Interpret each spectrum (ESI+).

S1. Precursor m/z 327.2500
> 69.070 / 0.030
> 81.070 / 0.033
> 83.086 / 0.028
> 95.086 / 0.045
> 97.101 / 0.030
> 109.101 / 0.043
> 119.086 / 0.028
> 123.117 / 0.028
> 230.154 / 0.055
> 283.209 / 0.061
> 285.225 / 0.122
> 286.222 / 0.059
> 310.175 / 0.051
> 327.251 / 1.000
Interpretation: Best ion formula, uncertain: C17H36NaO4+. This ion alone may not settle the call. RT 4.7 min.

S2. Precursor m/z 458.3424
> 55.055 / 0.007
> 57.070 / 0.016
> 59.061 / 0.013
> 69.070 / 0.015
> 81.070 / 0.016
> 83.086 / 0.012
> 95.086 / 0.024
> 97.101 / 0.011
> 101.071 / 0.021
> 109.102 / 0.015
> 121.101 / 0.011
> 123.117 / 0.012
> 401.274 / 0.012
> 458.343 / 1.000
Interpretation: Small ions: 123.117 C9H15+, 121.101 C9H13+, 109.102 C8H13+, 101.071 C4H9N2O+, 97.101 C7H13+, 95.086 C7H11+, 83.086 C6H11+, 81.070 C6H9+, 69.070 C5H9+, 59.061 C2H7N2+, 57.070 C4H9+, 55.055 C4H7+. RT 4.6 min.

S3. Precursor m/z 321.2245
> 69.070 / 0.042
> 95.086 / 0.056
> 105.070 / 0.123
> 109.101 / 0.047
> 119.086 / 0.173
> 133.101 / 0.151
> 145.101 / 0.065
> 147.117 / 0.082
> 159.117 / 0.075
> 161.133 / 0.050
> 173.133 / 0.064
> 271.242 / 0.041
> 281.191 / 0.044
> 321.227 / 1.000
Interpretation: Candidate ion formulas, none certain: C20H33OS+ (96% of fragment height). If C20H33OS+: main product ions: 271.242 C20H31+, 173.133 C13H17+, 161.133 C12H17+, 159.117 C12H15+, 147.117 C11H15+, 145.101 C11H13+, 133.101 C10H13+, 119.086 C9H11+, 109.101 C8H13+, 105.070 C8H9+, 95.086 C7H11+, 69.070 C5H9+. RT 4.6 min.

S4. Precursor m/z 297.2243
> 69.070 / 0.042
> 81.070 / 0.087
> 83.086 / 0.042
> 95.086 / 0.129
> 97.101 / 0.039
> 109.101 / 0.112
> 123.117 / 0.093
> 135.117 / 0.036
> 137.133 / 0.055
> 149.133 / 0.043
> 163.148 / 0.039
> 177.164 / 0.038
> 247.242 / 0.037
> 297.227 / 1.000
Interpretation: Small ions: 163.148 C12H19+, 149.133 C11H17+, 137.133 C10H17+, 135.117 C10H15+, 123.117 C9H15+, 109.101 C8H13+, 97.101 C7H13+, 95.086 C7H11+, 83.086 C6H11+, 81.070 C6H9+, 69.070 C5H9+. Candidate ion formulas, none certain: C18H33OS+ (100% of fragment height). RT 4.7 min.

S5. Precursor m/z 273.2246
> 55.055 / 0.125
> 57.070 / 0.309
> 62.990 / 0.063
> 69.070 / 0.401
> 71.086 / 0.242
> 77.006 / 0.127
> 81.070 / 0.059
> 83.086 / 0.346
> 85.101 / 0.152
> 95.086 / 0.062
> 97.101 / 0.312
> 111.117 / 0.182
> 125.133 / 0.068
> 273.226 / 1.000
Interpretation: Small ions: 125.133 C9H17+, 111.117 C8H15+, 97.101 C7H13+, 85.101 C6H13+, 83.086 C6H11+, 71.086 C5H11+, 69.070 C5H9+, 57.070 C4H9+, 55.055 C4H7+. Candidate ion formulas, none certain: C16H33OS+ (100% of fragment height). RT 4.7 min.

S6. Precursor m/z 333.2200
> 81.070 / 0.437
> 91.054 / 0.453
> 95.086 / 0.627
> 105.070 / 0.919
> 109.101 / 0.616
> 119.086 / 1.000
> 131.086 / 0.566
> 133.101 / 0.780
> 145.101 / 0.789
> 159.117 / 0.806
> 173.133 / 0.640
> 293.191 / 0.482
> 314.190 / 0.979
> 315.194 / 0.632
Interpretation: Small ions: 173.133 C13H17+, 159.117 C12H15+, 145.101 C11H13+, 133.101 C10H13+, 131.086 C10H11+, 119.086 C9H11+, 109.101 C8H13+, 105.070 C8H9+, 95.086 C7H11+, 91.054 C7H7+, 81.070 C6H9+. Possible markers: 91.054 (benzyl or tropylium). RT 4.6 min.

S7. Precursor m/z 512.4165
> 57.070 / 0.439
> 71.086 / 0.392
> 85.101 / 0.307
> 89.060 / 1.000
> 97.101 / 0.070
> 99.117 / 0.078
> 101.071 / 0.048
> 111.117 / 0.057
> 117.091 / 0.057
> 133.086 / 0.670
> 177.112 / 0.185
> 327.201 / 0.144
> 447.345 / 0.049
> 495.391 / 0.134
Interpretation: Tentatively Dodecylheptaglycol, CCCCCCCCCCCCOCCOCCOCCOCCOCCOCCOCCO or a related isomer (C26H54O8, [M+NH4]+). Class: Organooxygen compounds. (p = 0.54). RT 4.7 min.
Ranked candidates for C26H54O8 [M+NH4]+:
- Dodecylheptaglycol, CCCCCCCCCCCCOCCOCCOCCOCCOCCOCCOCCO: 0.54
- not listed: 0.46
Peak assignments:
- 495.391: C26H55O8+ loss of NH3
- 327.201: C14H31O8+
- 177.112: C8H17O4+
- 133.086: C6H13O3+
- 117.091: C6H13O2+
- 111.117: C8H15+
- 99.117: C7H15+
- 97.101: C7H13+
- 89.060: C4H9O2+
- 85.101: C6H13+
- 71.086: C5H11+
- 57.070: C4H9+

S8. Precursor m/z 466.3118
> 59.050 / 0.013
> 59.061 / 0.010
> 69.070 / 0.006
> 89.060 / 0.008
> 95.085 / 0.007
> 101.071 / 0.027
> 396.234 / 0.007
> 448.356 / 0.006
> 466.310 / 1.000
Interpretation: Small ions: 101.071 C4H9N2O+, 95.085 C7H11+, 89.060 C4H9O2+, 69.070 C5H9+, 59.061 C2H7N2+, 59.050 C3H7O+. Possible markers: 89.060 (polyethylene glycol unit). Candidate ion formulas, none certain: C21H44N3O8+ (90% of fragment height). RT 4.7 min.

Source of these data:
Source given for the study: environmental samples
Mass spectrometer: Q Exactive
Preparation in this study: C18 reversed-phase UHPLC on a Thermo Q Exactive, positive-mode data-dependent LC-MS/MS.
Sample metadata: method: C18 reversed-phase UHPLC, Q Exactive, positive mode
Title: EMP 500 Metabolomics
